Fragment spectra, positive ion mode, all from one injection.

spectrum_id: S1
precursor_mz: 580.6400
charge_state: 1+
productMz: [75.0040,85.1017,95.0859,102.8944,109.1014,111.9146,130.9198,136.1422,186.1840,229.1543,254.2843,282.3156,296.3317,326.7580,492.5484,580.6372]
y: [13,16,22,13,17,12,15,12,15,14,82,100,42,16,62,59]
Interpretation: Fragments with one fitting formula: 109.1014 C8H13+, 95.0859 C7H11+, 85.1017 C6H13+. Retention time: 17.4 min. Energy setting: 25.

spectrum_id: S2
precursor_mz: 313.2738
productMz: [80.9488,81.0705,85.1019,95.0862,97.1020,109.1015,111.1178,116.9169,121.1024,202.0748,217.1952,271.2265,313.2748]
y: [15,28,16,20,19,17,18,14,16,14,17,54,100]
ann: [null,"C6H9+","C6H13+","C7H11+","C7H13+","C8H13+","C8H15+",null,"C9H13+",null,null,null,"C19H37O3+ precursor"]
Interpretation: Ion formula C19H37O3+; adduct and structure open. Estimated probability 1.00. Retention time: 17.8 min. Energy setting: 25.

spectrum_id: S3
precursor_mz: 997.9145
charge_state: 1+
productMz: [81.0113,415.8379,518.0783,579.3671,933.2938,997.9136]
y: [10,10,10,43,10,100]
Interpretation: Ion formula C63H122NaO6+; adduct and structure open. A better scan would help confirm this. Retention time: 17.9 min. Energy setting: 25.

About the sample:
Species: Homo sapiens
MS platform: Thermo Q Exactive Orbitrap
Sample metadata: blank or medium control
Extract: methanol-chloroform lipid extraction
Material: renal cancer cells
Strain: RCC4
Genotype: control shRNA (shNC)
Medium: DMEM with 10% fetal bovine serum
Method: positive ion mode
Title: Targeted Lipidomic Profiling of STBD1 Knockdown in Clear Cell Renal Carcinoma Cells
